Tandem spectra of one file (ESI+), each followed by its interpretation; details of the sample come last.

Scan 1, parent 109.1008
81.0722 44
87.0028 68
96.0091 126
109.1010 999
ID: Tentative composition C8H13+. This scan alone may not settle the call. Observed at 4.2 min.

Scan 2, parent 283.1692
93.0714 33
105.0314 47
107.0487 999 C7H7O+
108.0312 37
108.0522 62
108.9949 32
121.0589 28
121.0785 33
123.0801 27
124.0815 34
133.0604 28
133.9664 31
135.1205 32
137.0938 46
147.0871 39
149.0607 47
163.0736 36
163.1109 27
169.1270 47
180.9562 33
189.1298 153
190.1289 28
205.1257 32
211.9885 42
214.0236 27
219.9858 29
244.0237 36
248.1632 39
256.0726 29
259.1441 34
261.0744 42
265.1618 43
266.1983 37
268.0571 28
281.1647 28
283.1700 333 precursor
ID: C19H23O2+; most likely C19H22O2 as [M+H]+. No structure assigned. Observed at 4.2 min.

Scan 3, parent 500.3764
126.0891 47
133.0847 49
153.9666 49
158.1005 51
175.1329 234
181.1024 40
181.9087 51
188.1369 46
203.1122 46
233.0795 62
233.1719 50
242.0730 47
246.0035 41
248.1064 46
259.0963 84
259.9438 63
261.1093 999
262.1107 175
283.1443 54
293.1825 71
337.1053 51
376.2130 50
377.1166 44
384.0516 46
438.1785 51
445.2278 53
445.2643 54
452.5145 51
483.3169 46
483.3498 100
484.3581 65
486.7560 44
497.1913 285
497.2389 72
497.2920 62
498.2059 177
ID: Tentative composition C24H54NO9+. This scan alone may not settle the call. Some main peaks are unassigned, so the spectrum may be mixed. Observed at 4.2 min.

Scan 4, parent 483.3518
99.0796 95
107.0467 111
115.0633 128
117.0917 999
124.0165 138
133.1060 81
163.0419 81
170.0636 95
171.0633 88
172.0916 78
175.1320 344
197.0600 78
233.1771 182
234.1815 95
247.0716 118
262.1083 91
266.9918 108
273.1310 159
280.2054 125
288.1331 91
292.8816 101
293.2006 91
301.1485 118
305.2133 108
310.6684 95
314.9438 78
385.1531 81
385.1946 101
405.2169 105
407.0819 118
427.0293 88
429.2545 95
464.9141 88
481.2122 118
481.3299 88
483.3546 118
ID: Likely PPG (8), CC(O)COC(C)COC(C)COC(C)COC(C)COC(C)COC(C)COC(C)CO (C24H50O9, [M+H]+). Observed at 4.3 min.

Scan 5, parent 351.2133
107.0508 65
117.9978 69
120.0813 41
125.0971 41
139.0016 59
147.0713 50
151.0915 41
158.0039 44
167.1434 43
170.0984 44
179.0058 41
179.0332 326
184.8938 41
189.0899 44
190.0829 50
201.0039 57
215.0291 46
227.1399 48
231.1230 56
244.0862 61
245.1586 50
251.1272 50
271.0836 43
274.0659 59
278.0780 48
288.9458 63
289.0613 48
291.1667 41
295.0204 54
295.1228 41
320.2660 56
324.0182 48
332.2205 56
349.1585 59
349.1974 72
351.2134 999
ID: Low-mass fragments fit 167.1434 C11H19O+, 120.0813 C8H10N+. No confident formula. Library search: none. Observed at 4.3 min.

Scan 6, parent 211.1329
79.0540 21
81.0312 21
83.0771 28
95.0834 24
105.0324 368 C7H5O+
115.0736 30
119.0844 58 C9H11+ loss of C3H8O3
120.0525 25
121.0687 28
123.0424 21
123.0799 46 C8H11O+ loss of C4H8O2
123.1196 26
129.0675 36
134.0612 24
139.1097 26
147.1207 31
149.0592 999 C9H9O2+ loss of C3H10O
157.1065 40
165.1322 23
166.1343 27
169.1008 29
175.1127 44
175.1452 32
188.0679 23
191.8559 31
192.0921 25
193.1204 87
194.1264 52
195.1006 21
203.0639 20
205.0465 22
ID: Composition C12H19O3+; not identified further. This scan alone may not settle the call. Observed at 4.3 min.

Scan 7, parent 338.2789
133.1021 19
142.0841 22
143.0918 29
152.1035 18
153.1272 20 C10H17O+
154.0562 21
157.0979 22
166.1334 28 C9H16N3+
181.0896 20
216.2112 23
223.1351 22
226.1558 231 C11H20N3O2+
227.1631 26
228.1944 24 C13H26NO2+
247.8624 19
254.2085 41
268.3054 18
283.1213 23
297.9842 19
309.0929 18
322.7416 20
336.2171 18
338.2791 999 precursor
ID: Tentative composition C19H36N3O2+. This scan alone may not settle the call. Observed at 4.3 min.

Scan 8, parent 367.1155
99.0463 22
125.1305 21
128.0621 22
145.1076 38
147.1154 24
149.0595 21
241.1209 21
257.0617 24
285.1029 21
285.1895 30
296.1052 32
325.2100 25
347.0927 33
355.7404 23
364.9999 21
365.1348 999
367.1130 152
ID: Tentative composition C19H20NaO6+. This scan alone may not settle the call. Some main peaks are unassigned, so the spectrum may be mixed. Observed at 4.3 min.

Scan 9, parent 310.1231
79.0514 25
81.0683 37
84.0445 22
100.0216 374 C4H6NS+
101.0237 40
116.0156 459 C4H6NOS+
118.0316 490 C4H8NOS+
119.0369 33
121.0919 22
125.9876 22
135.0782 25
137.0999 33
139.0496 21
139.1098 36
143.0531 23
147.1086 29
147.1276 23
166.9569 999 C3H4O4PS+
167.9551 89
175.1288 23
184.9650 86
198.0018 87
205.1246 45
209.1642 23
212.1222 22
223.0207 168
254.0585 174
255.0604 48
275.1888 23
279.0795 25
281.2105 25
282.1423 21
291.1852 37
293.2097 110
308.1536 29
310.1260 189 precursor
ID: C12H25NO4PS+; most likely C12H24NO4PS as [M+H]+. No structure assigned. Observed at 4.3 min.

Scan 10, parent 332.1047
105.0338 55 C7H5O+
138.1112 21
149.0588 999 C9H9O2+
150.0618 138
215.0236 20
234.1025 24
332.1036 116 precursor
ID: Tentative composition C18H19ClNO3+. This scan alone may not settle the call. Observed at 4.4 min.

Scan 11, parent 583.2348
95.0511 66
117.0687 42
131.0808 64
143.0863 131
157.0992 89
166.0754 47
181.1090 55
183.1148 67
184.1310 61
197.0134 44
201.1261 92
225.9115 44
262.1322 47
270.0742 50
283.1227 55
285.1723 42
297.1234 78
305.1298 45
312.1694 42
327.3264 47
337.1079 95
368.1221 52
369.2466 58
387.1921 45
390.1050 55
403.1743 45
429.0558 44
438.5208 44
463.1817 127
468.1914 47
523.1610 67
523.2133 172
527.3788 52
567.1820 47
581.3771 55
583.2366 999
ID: Tentative composition C26H40NaO13+. This scan alone may not settle the call. Observed at 4.4 min.

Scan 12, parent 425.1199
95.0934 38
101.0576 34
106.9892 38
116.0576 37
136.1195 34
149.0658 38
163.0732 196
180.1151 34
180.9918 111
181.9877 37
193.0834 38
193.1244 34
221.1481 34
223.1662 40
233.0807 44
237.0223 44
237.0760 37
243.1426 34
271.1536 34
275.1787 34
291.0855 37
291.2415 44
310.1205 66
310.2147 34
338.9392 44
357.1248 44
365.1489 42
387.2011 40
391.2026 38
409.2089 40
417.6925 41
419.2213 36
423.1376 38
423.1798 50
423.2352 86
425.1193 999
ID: Tentative composition C21H22NaO8+. This scan alone may not settle the call. Observed at 4.4 min.

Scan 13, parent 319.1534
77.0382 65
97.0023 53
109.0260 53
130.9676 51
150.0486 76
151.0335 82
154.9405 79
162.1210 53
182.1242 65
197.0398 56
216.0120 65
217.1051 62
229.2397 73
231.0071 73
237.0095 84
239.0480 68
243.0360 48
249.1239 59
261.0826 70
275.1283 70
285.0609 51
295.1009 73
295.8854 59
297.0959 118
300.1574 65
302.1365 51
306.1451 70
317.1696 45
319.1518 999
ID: Tentative composition C16H24NaO5+. This scan alone may not settle the call. Observed at 4.4 min.

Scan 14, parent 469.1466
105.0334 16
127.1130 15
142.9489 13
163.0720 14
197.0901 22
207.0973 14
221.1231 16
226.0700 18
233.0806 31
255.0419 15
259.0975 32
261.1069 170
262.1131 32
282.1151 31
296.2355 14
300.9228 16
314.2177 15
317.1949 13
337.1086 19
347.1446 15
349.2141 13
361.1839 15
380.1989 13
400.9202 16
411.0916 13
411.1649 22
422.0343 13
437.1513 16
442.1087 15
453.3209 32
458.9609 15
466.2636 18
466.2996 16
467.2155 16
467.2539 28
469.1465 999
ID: Composition C23H26NaO9+; not identified further. This scan alone may not settle the call. Observed at 4.4 min.

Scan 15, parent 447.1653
89.0577 123
105.0344 84
113.0559 27
149.0227 401 C8H5O3+
149.0596 999 C9H9O2+
150.0625 126
163.0761 46
167.1484 26
193.0856 274 C11H13O3+
194.0888 24
227.1205 24
237.0722 46
239.0949 20
243.0656 25
331.1816 21
341.1038 41
429.2379 22
430.3923 23
445.2938 20
ID: C23H27O9+; most likely C23H26O9 as [M+H]+. No structure assigned. Likely class: Benzene and substituted derivatives. This scan alone may not settle the call. Observed at 4.4 min.
Structure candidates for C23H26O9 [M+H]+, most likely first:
  O=C(OCCOCCOC(=O)c1ccccc1C(=O)OCCOCCO)c1ccccc1 (in silico), p=0.18
  none of these, p=0.82

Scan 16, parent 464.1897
89.0577 135
95.0764 23
105.0335 62 C7H5O+
121.0292 23
127.0502 31
139.0107 27
147.0782 24
149.0223 313 C8H5O3+
149.0594 999 C9H9O2+
150.0248 80
150.0637 113
153.0904 29
167.0790 25
170.0744 25
171.1212 26
180.1031 42
192.0885 39
193.0874 112 C14H11N+•
194.0921 24
196.9936 25
233.1554 30
235.1020 29
237.0733 140
239.0824 41
250.9286 29
276.1362 40
281.1047 32
289.0369 23
312.8731 39
341.1000 134
367.1774 23
385.1205 27
431.2836 23
447.1593 38
451.1326 30
462.3513 23
ID: C23H30NO9+; most likely C23H26O9 as [M+NH4]+. No structure assigned. This scan alone may not settle the call. Observed at 4.4 min.

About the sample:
Sample origin: Homo sapiens
Mass spectrometer: maXis
Preparation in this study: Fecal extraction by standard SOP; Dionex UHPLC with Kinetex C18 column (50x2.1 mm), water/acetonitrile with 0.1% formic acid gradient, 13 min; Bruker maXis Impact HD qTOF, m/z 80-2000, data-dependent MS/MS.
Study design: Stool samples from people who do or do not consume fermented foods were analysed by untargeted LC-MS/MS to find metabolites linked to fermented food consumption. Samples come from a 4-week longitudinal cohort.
Material: feces
Title: Danone fermentation study
